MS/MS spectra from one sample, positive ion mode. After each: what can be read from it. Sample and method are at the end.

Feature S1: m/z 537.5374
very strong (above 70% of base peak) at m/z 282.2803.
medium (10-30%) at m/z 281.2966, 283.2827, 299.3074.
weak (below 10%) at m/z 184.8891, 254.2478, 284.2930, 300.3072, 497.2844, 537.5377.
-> Tentatively N-[2-(hexadecanoylamino)ethyl]hexadecanamide, CCCCCCCCCCCCCCCC(=O)NCCNC(=O)CCCCCCCCCCCCCCC or a related isomer (C34H68N2O2, [M+H]+). Likely class: Fatty Acyls. Confidence 0.68. RT 472 s.
Peak assignments: m/z 537.5377 precursor; m/z 282.2803 C18H36NO+
Candidates for C34H68N2O2 [M+H]+, with the chance of each: N-[2-(hexadecanoylamino)ethyl]hexadecanamide, CCCCCCCCCCCCCCCC(=O)NCCNC(=O)CCCCCCCCCCCCCCC (0.68); not listed (0.32)

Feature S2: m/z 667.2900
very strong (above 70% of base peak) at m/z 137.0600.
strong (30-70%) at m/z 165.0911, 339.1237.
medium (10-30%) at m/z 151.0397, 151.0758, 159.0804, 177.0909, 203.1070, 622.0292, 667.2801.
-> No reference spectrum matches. No confident formula. Small ions: 151.0758 C9H11O2+, 137.0600 C8H9O2+. RT 302 s.

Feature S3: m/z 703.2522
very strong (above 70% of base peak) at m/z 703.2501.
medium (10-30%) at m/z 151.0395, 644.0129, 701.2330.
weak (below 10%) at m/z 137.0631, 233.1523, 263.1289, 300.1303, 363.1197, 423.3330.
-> Best ion formula, uncertain: C40H40NaO10+. A better scan would help confirm this. RT 227 s.

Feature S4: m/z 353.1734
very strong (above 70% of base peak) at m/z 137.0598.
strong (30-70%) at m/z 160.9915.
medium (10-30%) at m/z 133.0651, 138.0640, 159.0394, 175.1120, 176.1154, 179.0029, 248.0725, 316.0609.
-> Tentatively dihydroguaiaretic acid, COc1cc(CC(C)C(C)Cc2ccc(O)c(OC)c2)ccc1O or a related isomer (C20H26O4, [M+Na]+). RT 262 s.

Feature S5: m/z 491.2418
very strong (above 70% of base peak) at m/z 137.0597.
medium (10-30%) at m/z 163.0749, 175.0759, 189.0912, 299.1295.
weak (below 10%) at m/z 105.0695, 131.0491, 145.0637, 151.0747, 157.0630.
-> Best ion formula, uncertain: C30H35O6+. Confidence 0.81. RT 315 s.
Peak assignments: m/z 189.0912 C12H13O2+; m/z 175.0759 C11H11O2+; m/z 163.0749 C10H11O2+; m/z 151.0747 C9H11O2+; m/z 137.0597 C8H9O2+; m/z 131.0491 C9H7O+; m/z 105.0695 C8H9+

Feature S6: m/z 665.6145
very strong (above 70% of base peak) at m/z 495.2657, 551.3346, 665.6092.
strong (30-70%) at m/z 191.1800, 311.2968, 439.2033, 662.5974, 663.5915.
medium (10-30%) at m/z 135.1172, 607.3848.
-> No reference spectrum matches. No confident formula. Small ions: 135.1172 C10H15+. RT 486 s.

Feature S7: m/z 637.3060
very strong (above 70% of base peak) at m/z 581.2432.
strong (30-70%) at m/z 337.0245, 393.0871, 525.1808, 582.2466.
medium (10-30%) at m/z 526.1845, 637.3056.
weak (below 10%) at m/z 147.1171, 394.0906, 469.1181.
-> Best ion formula, uncertain: C33H51O8P2+. Confidence 0.58. RT 410 s.
Peak assignments: m/z 637.3056 precursor; m/z 581.2432 C29H43O8P2+ loss of C4H8; m/z 525.1808 C25H35O8P2+; m/z 469.1181 C21H27O8P2+; m/z 393.0871 C15H23O8P2+; m/z 337.0245 C11H15O8P2+; m/z 147.1171 C11H15+
Candidates for C33H50O8P2 [M+H]+, with the chance of each: CC(C)(C)c1ccc(OP2(=O)OCC3(CO2)COP(=O)(Oc2ccc(C(C)(C)C)cc2C(C)(C)C)OC3)c(C(C)(C)C)c1 (0.47); not listed (0.53)

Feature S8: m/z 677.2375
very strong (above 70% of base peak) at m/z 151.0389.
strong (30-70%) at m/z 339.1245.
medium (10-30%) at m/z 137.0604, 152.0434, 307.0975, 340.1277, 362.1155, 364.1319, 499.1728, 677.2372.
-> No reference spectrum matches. No confident formula. Small ions: 137.0604 C8H9O2+. RT 268 s.

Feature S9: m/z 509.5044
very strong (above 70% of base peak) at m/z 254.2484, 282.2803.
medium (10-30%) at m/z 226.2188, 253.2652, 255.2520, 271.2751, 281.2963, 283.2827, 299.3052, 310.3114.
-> Tentatively N-[2-(tetradecanoylamino)ethyl]hexadecanamide, CCCCCCCCCCCCCCCC(=O)NCCNC(=O)CCCCCCCCCCCCC or a related isomer (C32H64N2O2, [M+H]+). Likely class: Fatty Acyls. Confidence 0.50. RT 566 s.
Peak assignments: m/z 310.3114 C20H40NO+; m/z 299.3052 C18H39N2O+; m/z 282.2803 C18H36NO+; m/z 281.2963 C18H37N2+; m/z 271.2751 C16H35N2O+; m/z 254.2484 C16H32NO+; m/z 253.2652 C16H33N2+
Candidates for C32H64N2O2 [M+H]+, with the chance of each: N-[2-(tetradecanoylamino)ethyl]hexadecanamide, CCCCCCCCCCCCCCCC(=O)NCCNC(=O)CCCCCCCCCCCCC (0.50); not listed (0.50)

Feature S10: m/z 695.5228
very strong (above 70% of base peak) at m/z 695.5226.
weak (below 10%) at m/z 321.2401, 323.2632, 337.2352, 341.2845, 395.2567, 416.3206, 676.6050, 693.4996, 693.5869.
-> Best ion formula, uncertain: C42H72NaO6+. A better scan would help confirm this. RT 499 s.

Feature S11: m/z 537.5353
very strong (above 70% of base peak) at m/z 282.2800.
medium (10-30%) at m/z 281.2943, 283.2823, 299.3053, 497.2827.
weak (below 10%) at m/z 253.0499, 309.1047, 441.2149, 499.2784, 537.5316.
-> Tentatively N-[2-(hexadecanoylamino)ethyl]hexadecanamide, CCCCCCCCCCCCCCCC(=O)NCCNC(=O)CCCCCCCCCCCCCCC or a related isomer (C34H68N2O2, [M+H]+). Likely class: Fatty Acyls. A better scan would help confirm this. Confidence 0.60. RT 510 s.
Peak assignments: m/z 537.5316 precursor; m/z 299.3053 C18H39N2O+; m/z 282.2800 C18H36NO+
Candidates for C34H68N2O2 [M+H]+, with the chance of each: N-[2-(hexadecanoylamino)ethyl]hexadecanamide, CCCCCCCCCCCCCCCC(=O)NCCNC(=O)CCCCCCCCCCCCCCC (0.60); not listed (0.40)

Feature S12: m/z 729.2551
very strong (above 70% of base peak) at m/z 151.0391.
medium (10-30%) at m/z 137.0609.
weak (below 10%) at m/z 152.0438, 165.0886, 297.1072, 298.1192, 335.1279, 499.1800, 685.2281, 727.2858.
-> Ion C40H41O13+, likely [M+H]+ of C40H40O13; structure open. A better scan would help confirm this. Confidence 0.81. RT 240 s.
Peak assignments: m/z 685.2281 C38H37O12+ loss of C2H4O; m/z 335.1279 C21H19O4+; m/z 151.0391 C8H7O3+

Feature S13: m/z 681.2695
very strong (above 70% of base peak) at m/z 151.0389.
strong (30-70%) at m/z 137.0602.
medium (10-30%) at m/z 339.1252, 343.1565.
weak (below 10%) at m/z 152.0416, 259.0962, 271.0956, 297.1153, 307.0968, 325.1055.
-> Tentatively Ramonanin B, (rel)-, C=C1C(c2ccc(O)c(OC)c2)OC(c2ccc(O)c(OC)c2)C12CCC1=C(C2)C(c2ccc(O)c(OC)c2)OC1c1ccc(O)c(OC)c1 (C40H40O10, [M+H]+). Confidence 0.63. RT 232 s.
Peak assignments: m/z 307.0968 C19H15O4+; m/z 259.0962 C15H15O4+; m/z 151.0389 C8H7O3+; m/z 137.0602 C8H9O2+
Candidates for C40H40O10 [M+H]+, with the chance of each: Ramonanin B, (rel)-, C=C1C(c2ccc(O)c(OC)c2)OC(c2ccc(O)c(OC)c2)C12CCC1=C(C2)C(c2ccc(O)c(OC)c2)OC1c1ccc(O)c(OC)c1 (0.63); not listed (0.37)

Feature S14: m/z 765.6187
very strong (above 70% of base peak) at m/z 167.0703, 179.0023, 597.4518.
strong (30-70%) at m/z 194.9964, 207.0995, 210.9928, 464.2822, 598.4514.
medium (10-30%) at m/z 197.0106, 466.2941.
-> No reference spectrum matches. No confident formula. RT 530 s.

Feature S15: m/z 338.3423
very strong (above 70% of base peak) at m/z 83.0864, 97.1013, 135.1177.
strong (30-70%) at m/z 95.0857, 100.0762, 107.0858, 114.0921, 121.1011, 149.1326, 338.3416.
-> Ion C22H44NO+, likely [M+H]+ of C22H43NO; structure open. Likely class: Fatty Acyls. Confidence 0.97. RT 475 s.
Peak assignments: m/z 338.3416 precursor; m/z 149.1326 C11H17+; m/z 135.1177 C10H15+; m/z 121.1011 C9H13+; m/z 114.0921 C6H12NO+; m/z 107.0858 C8H11+; m/z 100.0762 C5H10NO+; m/z 97.1013 C7H13+; m/z 95.0857 C7H11+; m/z 83.0864 C6H11+

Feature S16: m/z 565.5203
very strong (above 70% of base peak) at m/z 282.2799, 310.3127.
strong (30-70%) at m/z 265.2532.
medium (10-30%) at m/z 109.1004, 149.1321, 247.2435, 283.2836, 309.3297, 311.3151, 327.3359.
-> Ion formula C36H69O4+; adduct and structure open. A better scan would help confirm this. Some main peaks are unassigned, so the spectrum may be mixed. RT 562 s.

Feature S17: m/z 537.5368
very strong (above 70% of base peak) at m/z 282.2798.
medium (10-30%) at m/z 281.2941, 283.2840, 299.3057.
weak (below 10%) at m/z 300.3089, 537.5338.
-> Tentatively N-[2-(hexadecanoylamino)ethyl]hexadecanamide, CCCCCCCCCCCCCCCC(=O)NCCNC(=O)CCCCCCCCCCCCCCC or a related isomer (C34H68N2O2, [M+H]+). Likely class: Fatty Acyls. Confidence 0.68. RT 474 s.
Peak assignments: m/z 537.5338 precursor; m/z 299.3057 C18H39N2O+; m/z 282.2798 C18H36NO+
Candidates for C34H68N2O2 [M+H]+, with the chance of each: N-[2-(hexadecanoylamino)ethyl]hexadecanamide, CCCCCCCCCCCCCCCC(=O)NCCNC(=O)CCCCCCCCCCCCCCC (0.68); not listed (0.32)

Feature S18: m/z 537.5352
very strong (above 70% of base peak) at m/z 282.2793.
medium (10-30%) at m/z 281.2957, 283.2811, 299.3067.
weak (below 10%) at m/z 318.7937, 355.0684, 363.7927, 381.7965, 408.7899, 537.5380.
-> Tentatively N-[2-(hexadecanoylamino)ethyl]hexadecanamide, CCCCCCCCCCCCCCCC(=O)NCCNC(=O)CCCCCCCCCCCCCCC or a related isomer (C34H68N2O2, [M+H]+). Likely class: Fatty Acyls. Confidence 0.65. RT 574 s.
Peak assignments: m/z 537.5380 precursor; m/z 299.3067 C18H39N2O+; m/z 282.2793 C18H36NO+; m/z 281.2957 C18H37N2+
Candidates for C34H68N2O2 [M+H]+, with the chance of each: N-[2-(hexadecanoylamino)ethyl]hexadecanamide, CCCCCCCCCCCCCCCC(=O)NCCNC(=O)CCCCCCCCCCCCCCC (0.65); not listed (0.35)

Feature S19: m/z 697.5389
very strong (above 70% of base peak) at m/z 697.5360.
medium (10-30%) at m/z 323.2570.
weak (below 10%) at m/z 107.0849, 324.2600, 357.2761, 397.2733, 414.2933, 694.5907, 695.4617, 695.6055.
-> Ion C42H74NaO6+, likely [M+Na]+ of C42H74O6; structure open. Likely class: Steroids and steroid derivatives. A better scan would help confirm this. Confidence 0.75. RT 517 s.
Peak assignments: m/z 697.5360 precursor; m/z 357.2761 C22H38NaO2+; m/z 323.2570 C18H36NaO3+; m/z 107.0849 C8H11+
Candidates for C42H74O6 [M+Na]+, with the chance of each: CCCCCCC(O)CCCCCCCCCCC(=O)OC1CCC2(C)C(CCC3C2CC(O)C2(C)C(C(C)CCC(=O)O)CCC32)C1 (in silico) (0.10); CCCCCCC(O)CCCCCCCCCCC(=O)OC1CCC2(C)C(C1)CC(O)C1C2CCC2(C)C(C(C)CCC(=O)O)CCC12 (in silico) (0.03); not listed (0.87)

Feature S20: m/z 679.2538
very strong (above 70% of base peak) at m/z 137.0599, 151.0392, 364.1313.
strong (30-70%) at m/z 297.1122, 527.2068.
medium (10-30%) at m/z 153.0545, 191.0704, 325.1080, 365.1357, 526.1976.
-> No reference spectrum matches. No confident formula. Small ions: 153.0545 C8H9O3+, 137.0599 C8H9O2+. RT 254 s.

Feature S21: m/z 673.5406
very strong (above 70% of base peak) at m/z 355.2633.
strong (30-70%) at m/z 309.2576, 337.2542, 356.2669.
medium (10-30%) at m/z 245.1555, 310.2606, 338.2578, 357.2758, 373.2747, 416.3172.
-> Best ion formula, uncertain: C42H73O6+. A better scan would help confirm this. RT 497 s.

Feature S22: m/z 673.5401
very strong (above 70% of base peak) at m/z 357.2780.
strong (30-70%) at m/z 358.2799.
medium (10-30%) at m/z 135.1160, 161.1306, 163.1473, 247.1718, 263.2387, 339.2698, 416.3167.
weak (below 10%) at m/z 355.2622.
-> Ion formula C42H73O6+; adduct and structure open. A better scan would help confirm this. RT 496 s.

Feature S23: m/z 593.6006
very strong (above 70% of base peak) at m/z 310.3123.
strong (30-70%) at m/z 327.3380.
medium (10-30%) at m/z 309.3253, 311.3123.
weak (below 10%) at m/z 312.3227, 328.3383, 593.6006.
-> Ion formula C38H77N2O2+; adduct and structure open. RT 479 s.

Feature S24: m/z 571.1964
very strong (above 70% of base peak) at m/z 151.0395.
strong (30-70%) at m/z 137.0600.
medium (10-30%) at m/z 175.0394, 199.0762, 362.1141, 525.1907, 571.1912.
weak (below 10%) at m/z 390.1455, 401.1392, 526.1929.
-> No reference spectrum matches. Tentative formulas, best first: C28H32ClN4O7+, score 0.09. Neutral losses: CH2O2 to 525.1907. Small ions: 137.0600 C8H9O2+. RT 231 s.

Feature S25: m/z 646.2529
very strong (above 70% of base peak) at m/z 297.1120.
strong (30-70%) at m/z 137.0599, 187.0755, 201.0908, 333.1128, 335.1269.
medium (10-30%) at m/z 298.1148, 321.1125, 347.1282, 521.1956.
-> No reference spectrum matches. Tentative formulas, best first: C36H37N3NaO7+, score 0.10. Small ions: 137.0599 C8H9O2+. RT 249 s.

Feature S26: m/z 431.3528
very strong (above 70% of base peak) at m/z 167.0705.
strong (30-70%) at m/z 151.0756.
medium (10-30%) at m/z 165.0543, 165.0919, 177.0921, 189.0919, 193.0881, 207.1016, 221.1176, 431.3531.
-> Best ion formula, uncertain: C28H47O3+. Confidence 0.72. RT 528 s.
Peak assignments: m/z 431.3531 precursor; m/z 221.1176 C13H17O3+; m/z 207.1016 C12H15O3+; m/z 189.0919 C12H13O2+; m/z 177.0921 C11H13O2+; m/z 167.0705 C9H11O3+; m/z 165.0919 C10H13O2+; m/z 165.0543 C9H9O3+; m/z 151.0756 C9H11O2+
Candidates for C28H46O3 [M+H]+, with the chance of each: CC1=C(C)C2=C(CCC(C)(CCCC(C)CCCC(C)CCCC(C)C)O2)C(=O)C1=O (0.11); CC(=CCC1=C(O)C(C)=C(C)C(=O)C1=O)CCCC(C)CCCC(C)CCCC(C)C (0.06); Cc1c(O)cc2c(c1C)OC(C)(CCCC(C)CCCC(C)CCCC(C)C)CC2=O (0.05); Cc1c(O)cc2c(c1C=O)OC(C)(CCCC(C)CCCC(C)CCCC(C)C)CC2 (0.03); not listed (0.75)

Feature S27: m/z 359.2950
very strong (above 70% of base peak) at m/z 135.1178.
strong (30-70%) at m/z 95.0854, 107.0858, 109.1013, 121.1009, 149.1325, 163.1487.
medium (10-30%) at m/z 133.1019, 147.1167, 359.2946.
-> Tentatively Lithocholic acid, CC(CCC(=O)O)C1CCC2C3CCC4CC(O)CCC4(C)C3CCC12C (C24H40O3, [M+H-H2O]+). Likely class: Steroids and steroid derivatives. Confidence 0.59. RT 320 s.
Peak assignments: m/z 359.2946 precursor; m/z 163.1487 C12H19+; m/z 149.1325 C11H17+; m/z 147.1167 C11H15+; m/z 135.1178 C10H15+; m/z 133.1019 C10H13+; m/z 121.1009 C9H13+; m/z 109.1013 C8H13+; m/z 107.0858 C8H11+; m/z 95.0854 C7H11+
Candidates for C24H40O3 [M+H-H2O]+, with the chance of each: Lithocholic acid, CC(CCC(=O)O)C1CCC2C3CCC4CC(O)CCC4(C)C3CCC12C (0.59); CC(CCC(=O)O)C1CCC2C3CCC4CCCC(O)C4(C)C3CCC12C (0.04); 7alpha-Hydroxy-5beta-cholan-24-oic Acid, CC(CCC(=O)O)C1CCC2C3C(O)CC4CCCCC4(C)C3CCC12C (0.03); not listed (0.34)

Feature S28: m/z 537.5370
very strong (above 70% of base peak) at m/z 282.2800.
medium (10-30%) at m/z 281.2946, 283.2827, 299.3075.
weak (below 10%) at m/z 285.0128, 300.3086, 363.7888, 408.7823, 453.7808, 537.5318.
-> Ion C34H69N2O2+, likely [M+H]+ of C34H68N2O2; structure open. A better scan would help confirm this. Confidence 0.72. RT 543 s.
Peak assignments: m/z 537.5318 precursor; m/z 282.2800 C18H36NO+; m/z 281.2946 C18H37N2+
Candidates for C34H68N2O2 [M+H]+, with the chance of each: N-[2-(hexadecanoylamino)ethyl]hexadecanamide, CCCCCCCCCCCCCCCC(=O)NCCNC(=O)CCCCCCCCCCCCCCC (0.28); 2-hexyl-N-[2-(2-hexyldecanoylamino)ethyl]decanamide, CCCCCCCCC(CCCCCC)C(=O)NCCNC(=O)C(CCCCCC)CCCCCCCC (0.04); not listed (0.68)

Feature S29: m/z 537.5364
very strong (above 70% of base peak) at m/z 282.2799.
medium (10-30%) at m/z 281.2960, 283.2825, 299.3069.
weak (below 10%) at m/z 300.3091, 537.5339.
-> Tentatively N-[2-(hexadecanoylamino)ethyl]hexadecanamide, CCCCCCCCCCCCCCCC(=O)NCCNC(=O)CCCCCCCCCCCCCCC or a related isomer (C34H68N2O2, [M+H]+). Likely class: Fatty Acyls. Confidence 0.68. RT 479 s.
Peak assignments: m/z 537.5339 precursor; m/z 299.3069 C18H39N2O+; m/z 282.2799 C18H36NO+; m/z 281.2960 C18H37N2+
Candidates for C34H68N2O2 [M+H]+, with the chance of each: N-[2-(hexadecanoylamino)ethyl]hexadecanamide, CCCCCCCCCCCCCCCC(=O)NCCNC(=O)CCCCCCCCCCCCCCC (0.68); not listed (0.32)

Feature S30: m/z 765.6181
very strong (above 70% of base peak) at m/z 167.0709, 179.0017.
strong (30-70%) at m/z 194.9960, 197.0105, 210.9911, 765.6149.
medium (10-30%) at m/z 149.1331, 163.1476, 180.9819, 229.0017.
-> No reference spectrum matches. No confident formula. Small ions: 167.0709 C9H11O3+, 149.1331 C11H17+. RT 560 s.

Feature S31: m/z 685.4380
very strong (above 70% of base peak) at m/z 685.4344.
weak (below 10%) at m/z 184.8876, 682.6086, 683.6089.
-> Best ion formula, uncertain: C42H63NaO4P+. This ion alone may not settle the call. RT 458 s.

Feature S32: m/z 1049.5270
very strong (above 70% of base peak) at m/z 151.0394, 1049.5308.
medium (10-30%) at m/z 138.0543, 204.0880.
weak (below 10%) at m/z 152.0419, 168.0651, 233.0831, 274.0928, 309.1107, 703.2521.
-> Ion C52H82NaO20+, likely [M+Na]+ of C52H82O20; structure open. This ion alone may not settle the call. Confidence 0.83. RT 227 s.
Peak assignments: m/z 1049.5308 precursor; m/z 309.1107 C17H18NaO4+; m/z 151.0394 C8H7O3+

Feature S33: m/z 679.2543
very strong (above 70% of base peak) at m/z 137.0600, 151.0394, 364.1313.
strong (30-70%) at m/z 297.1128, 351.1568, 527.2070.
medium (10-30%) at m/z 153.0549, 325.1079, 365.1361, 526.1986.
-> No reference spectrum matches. Tentative formulas, best first: C26H44N2NaO17+, score 0.11. Small ions: 153.0549 C8H9O3+, 137.0600 C8H9O2+. RT 253 s.

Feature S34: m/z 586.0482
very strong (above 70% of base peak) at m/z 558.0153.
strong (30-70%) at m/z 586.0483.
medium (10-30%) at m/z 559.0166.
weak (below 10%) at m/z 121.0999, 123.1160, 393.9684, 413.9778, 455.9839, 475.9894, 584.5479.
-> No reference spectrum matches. Tentative formulas, best first: C25H16NO16+, score 0.17. RT 574 s.
